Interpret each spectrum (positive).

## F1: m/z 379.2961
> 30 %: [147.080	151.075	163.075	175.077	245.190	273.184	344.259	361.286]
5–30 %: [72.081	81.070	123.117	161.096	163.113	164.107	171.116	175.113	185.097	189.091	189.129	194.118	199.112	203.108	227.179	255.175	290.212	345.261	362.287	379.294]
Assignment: Likely formula C22H38N2O3 ([M+H]+, ion C22H39N2O3+). Confidence 0.86. Elutes at 5.4 min.
Fragment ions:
72.081 C4H10N+
81.070 C6H9+
123.117 C9H15+
147.080 C10H11O+
151.075 C9H11O2+
161.096 C11H13O+
163.075 C10H11O2+
163.113 C11H15O+
164.107 C10H14NO+
175.113 C12H15O+
185.097 C13H13O+
189.091 C12H13O2+
194.118 C11H16NO2+
199.112 C14H15O+
203.108 C13H15O2+
245.190 C17H25O+
290.212 C18H28NO2+ (C4H11NO lost)
344.259 C22H34NO2+ (H2O + NH3 lost)
361.286 C22H37N2O2+ (H2O lost)
379.294 C22H39N2O3+ (precursor)

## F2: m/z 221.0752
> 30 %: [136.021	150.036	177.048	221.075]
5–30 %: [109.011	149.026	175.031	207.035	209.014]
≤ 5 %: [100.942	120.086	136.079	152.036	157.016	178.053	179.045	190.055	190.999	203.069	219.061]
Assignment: Ion formula probably C11H13N2OS+. The call may need more than this one scan. Confidence 0.64. Elutes at 5.8 min.
Fragment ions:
109.011 C6H5S+
136.021 C7H6NS+ (C4H7NO lost)
177.048 C9H9N2S+ (C2H4O lost)
221.075 C11H13N2OS+ (precursor)
Chance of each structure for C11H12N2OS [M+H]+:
2-(4-Morpholinyl)benzothiazole, c1ccc2sc(N3CCOCC3)nc2c1 33%
other 67%

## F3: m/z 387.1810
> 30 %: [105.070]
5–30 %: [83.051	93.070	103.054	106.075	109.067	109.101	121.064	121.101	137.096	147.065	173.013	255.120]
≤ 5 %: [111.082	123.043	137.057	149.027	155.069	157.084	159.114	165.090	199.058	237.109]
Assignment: Likely formula C22H26O6 ([M+H]+, ion C22H27O6+). Confidence 0.87. Elutes at 5.8 min.
Fragment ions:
93.070 C7H9+
103.054 C8H7+
105.070 C8H9+
109.101 C8H13+
121.064 C8H9O+
121.101 C9H13+
137.096 C9H13O+
147.065 C6H11O4+
Chance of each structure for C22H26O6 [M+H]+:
Cc1ccc(C2OC3COC(c4ccc(C)cc4)OC3C(C(O)CO)O2)cc1 51%
Cc1ccc(C2OCC(C3OC(c4ccc(C)cc4)OC3C(O)CO)O2)cc1 5%
Cc1ccc(C2OCC(C(O)C(O)C3COC(c4ccc(C)cc4)O3)O2)cc1 4%
other 40%

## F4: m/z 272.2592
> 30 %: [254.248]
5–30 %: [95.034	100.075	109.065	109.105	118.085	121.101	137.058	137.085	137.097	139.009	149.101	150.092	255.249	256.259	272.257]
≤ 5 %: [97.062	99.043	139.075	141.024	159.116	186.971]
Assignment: Mass differences fit H2O to 254.248. Tentative formulas, best first: C16H34NO2+ (39% of fragment height). Top candidate: [M+H]+ of C16H33NO2. If C16H34NO2+: peaks explained: 254.248 C16H32NO+, 137.097 C9H13O+, 121.101 C9H13+, 109.065 C7H9O+, 100.075 C5H10NO+, 99.043 C5H7O2+. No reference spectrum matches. Elutes at 6.0 min.

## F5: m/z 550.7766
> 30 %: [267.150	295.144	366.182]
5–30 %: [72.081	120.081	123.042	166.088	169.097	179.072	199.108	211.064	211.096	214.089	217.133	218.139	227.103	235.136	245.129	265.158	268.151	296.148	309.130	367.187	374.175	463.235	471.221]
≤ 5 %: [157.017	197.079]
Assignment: Low-mass fragments fit 120.081 C8H10N+, 72.081 C4H10N+. Commonly read as 120.081 (phenylalanine immonium), though other structures fit. No formula scored well. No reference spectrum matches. Elutes at 6.1 min.

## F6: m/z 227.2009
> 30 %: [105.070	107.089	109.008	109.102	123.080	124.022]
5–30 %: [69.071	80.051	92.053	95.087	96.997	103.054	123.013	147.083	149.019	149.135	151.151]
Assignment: Ion formula probably C14H27O2+. Elutes at 6.3 min.

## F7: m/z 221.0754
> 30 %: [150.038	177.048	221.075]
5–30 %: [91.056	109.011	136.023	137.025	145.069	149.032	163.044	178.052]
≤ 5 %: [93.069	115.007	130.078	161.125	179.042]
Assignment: [M+H]+ of C11H12N2OS; a weak lead is 2-(4-Morpholinyl)benzothiazole, c1ccc2sc(N3CCOCC3)nc2c1 or something close to it. The call may need more than this one scan. Confidence 0.51. Elutes at 6.4 min.
Fragment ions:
109.011 C6H5S+
150.038 C8H8NS+ (C3H5NO lost)
177.048 C9H9N2S+ (C2H4O lost)
221.075 C11H13N2OS+ (precursor)
Chance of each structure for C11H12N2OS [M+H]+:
2-(4-Morpholinyl)benzothiazole, c1ccc2sc(N3CCOCC3)nc2c1 40%
other 60%

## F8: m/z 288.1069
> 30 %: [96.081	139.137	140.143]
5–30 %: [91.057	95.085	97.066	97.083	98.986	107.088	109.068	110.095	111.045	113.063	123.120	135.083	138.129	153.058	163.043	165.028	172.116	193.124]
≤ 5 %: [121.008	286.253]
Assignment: Low-mass fragments fit 111.045 C6H7O2+, 96.081 C6H10N+, 95.085 C7H11+. No formula scored well. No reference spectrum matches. Elutes at 6.8 min.

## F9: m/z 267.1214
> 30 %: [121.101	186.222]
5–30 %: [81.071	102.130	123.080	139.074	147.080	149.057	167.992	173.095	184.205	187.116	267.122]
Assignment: Low-mass fragments fit 121.101 C9H13+, 81.071 C6H9+. No formula scored well. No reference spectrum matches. Elutes at 6.8 min.

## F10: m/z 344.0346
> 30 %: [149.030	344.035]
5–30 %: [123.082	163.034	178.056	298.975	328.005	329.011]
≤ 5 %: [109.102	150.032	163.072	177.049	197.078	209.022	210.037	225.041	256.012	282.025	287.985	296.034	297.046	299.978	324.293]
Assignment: Likely formula C16H13N3S3 ([M+H]+, ion C16H14N3S3+). Confidence 0.84. Elutes at 6.9 min.
Fragment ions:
149.030 C8H7NS+•
163.034 C8H7N2S+
177.049 C9H9N2S+
178.056 C9H10N2S+•
209.022 C9H9N2S2+
328.005 C15H10N3S3+ (CH4 lost)
329.011 C15H11N3S3+•
344.035 C16H14N3S3+ (precursor)
Chance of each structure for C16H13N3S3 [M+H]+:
CN(C)c1nc2ccc(Sc3nc4ccccc4s3)cc2s1 (in silico) 14%
CN(C)c1ccc2nc(Sc3nc4ccccc4s3)sc2c1 (in silico) 4%
other 82%

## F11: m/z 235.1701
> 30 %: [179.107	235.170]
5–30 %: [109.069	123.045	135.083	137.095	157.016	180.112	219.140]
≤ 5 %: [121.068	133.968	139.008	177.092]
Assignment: Ion formula probably C15H23O2+. The call may need more than this one scan. Confidence 0.66. Elutes at 7.0 min.
Fragment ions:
177.092 C11H13O2+ (C4H10 lost)
179.107 C11H15O2+ (C4H8 lost)
235.170 C15H23O2+ (precursor)
Chance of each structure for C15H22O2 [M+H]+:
3,5-Ditert-butyl-4-hydroxybenzaldehyde, CC(C)(C)c1cc(C=O)cc(C(C)(C)C)c1O 57%
3,5-Di-tert-butylsalicylaldehyde, CC(C)(C)c1cc(C=O)c(O)c(C(C)(C)C)c1 3%
other 40%

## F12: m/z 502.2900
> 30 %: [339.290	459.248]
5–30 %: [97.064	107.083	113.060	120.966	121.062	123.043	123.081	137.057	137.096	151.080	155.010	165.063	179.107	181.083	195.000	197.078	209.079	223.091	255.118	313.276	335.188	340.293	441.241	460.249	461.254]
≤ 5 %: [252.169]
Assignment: Likely the lipid LPE 18:1 (C23H46NO7P, [M+Na]+). Confidence 0.74. Elutes at 7.1 min.
Fragment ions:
113.060 C6H9O2+
121.062 C6H10NaO+
137.057 C6H10NaO2+
137.096 C9H13O+
179.107 C11H15O2+
197.078 C8H14NaO4+
209.079 C9H14NaO4+
339.290 C21H39O3+
459.248 C21H41NaO7P+ (C2H5N lost)

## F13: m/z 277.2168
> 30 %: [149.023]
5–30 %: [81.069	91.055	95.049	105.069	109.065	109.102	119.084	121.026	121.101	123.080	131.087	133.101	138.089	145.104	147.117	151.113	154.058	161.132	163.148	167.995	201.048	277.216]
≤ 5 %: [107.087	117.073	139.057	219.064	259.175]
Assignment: Ion formula probably C18H29O2+. Some main peaks are unassigned, so the spectrum may be mixed. Elutes at 7.4 min.

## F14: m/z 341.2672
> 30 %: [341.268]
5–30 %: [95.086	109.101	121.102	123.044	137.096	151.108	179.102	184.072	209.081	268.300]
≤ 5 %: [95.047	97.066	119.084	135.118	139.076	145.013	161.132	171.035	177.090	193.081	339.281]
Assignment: Low-mass fragments fit 135.118 C10H15+, 121.102 C9H13+, 109.101 C8H13+, 97.066 C6H9O+, 95.086 C7H11+. No formula scored well. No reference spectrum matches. Elutes at 7.5 min.

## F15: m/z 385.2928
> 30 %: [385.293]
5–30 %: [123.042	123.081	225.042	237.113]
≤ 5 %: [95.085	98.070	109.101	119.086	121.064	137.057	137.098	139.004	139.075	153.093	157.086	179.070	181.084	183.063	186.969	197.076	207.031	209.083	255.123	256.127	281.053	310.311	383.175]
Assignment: Low-mass fragments fit 119.086 C9H11+, 109.101 C8H13+. No formula scored well. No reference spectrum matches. Elutes at 7.5 min.

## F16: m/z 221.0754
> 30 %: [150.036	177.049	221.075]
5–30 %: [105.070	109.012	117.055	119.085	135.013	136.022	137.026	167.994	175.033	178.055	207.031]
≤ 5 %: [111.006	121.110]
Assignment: Ion formula probably C11H13N2OS+. The call may need more than this one scan. Confidence 0.73. Elutes at 7.5 min.
Fragment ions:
105.070 C8H9+
119.085 C9H11+
136.022 C7H6NS+ (C4H7NO lost)
175.033 C9H7N2S+ (C2H6O lost)
177.049 C9H9N2S+ (C2H4O lost)
221.075 C11H13N2OS+ (precursor)
Chance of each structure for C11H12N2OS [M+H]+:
2-(4-Morpholinyl)benzothiazole, c1ccc2sc(N3CCOCC3)nc2c1 35%
other 65%

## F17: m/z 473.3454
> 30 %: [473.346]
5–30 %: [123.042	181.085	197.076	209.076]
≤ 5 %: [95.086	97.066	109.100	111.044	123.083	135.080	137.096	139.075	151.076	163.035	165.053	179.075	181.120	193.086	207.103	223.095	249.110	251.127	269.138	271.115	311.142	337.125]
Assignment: Low-mass fragments fit 111.044 C6H7O2+, 95.086 C7H11+. No formula scored well. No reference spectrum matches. Elutes at 7.5 min.

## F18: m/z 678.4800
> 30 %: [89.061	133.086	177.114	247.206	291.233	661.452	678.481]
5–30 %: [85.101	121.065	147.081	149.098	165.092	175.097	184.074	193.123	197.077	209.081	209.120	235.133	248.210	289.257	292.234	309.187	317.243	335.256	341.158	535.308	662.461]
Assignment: [M+NH4]+ of C35H64O11; a weak lead is CCCCCCCCCc1ccc(OCCOCCOCCOCCOCCOCCOCCOCCOCCOCCO)cc1 or something close to it. Confidence 0.50. Elutes at 7.6 min.
Fragment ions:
85.101 C6H13+
89.061 C4H9O2+
121.065 C8H9O+
133.086 C6H13O3+
147.081 C10H11O+
165.092 C10H13O2+
175.097 C8H15O4+
177.114 C8H17O4+
193.123 C12H17O2+
209.081 C11H13O4+
235.133 C14H19O3+
247.206 C17H27O+
291.233 C19H31O2+
309.187 C21H25O2+
661.452 C35H65O11+ (NH3 lost)
678.481 C35H68NO11+ (precursor)
Chance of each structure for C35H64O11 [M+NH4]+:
CCCCCCCCCc1ccc(OCCOCCOCCOCCOCCOCCOCCOCCOCCOCCO)cc1 27%
CCCCCCC(C)(C)c1ccc(OCCOCCOCCOCCOCCOCCOCCOCCOCCOCCO)cc1 16%
CC(C)CC(C)CC(C)c1ccc(OCCOCCOCCOCCOCCOCCOCCOCCOCCOCCO)cc1 4%
other 53%

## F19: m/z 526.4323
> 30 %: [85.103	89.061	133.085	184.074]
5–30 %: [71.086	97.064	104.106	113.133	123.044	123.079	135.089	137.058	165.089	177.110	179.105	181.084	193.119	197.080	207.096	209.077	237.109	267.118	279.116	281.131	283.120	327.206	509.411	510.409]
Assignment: Low-mass fragments fit 113.133 C8H17+, 71.086 C5H11+. No formula scored well. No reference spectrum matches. Elutes at 7.8 min.

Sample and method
Source given for the study: food metagenome
Acquired on: maXis
Preparation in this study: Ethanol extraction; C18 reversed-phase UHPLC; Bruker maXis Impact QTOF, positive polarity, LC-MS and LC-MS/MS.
Sample metadata: setting: Amazon food; method: C18 RP-UHPLC, maXis Impact, positive mode; extract: ethanol; material: food; food: Cheese pastry
Study: UrbanizationGradient Foods
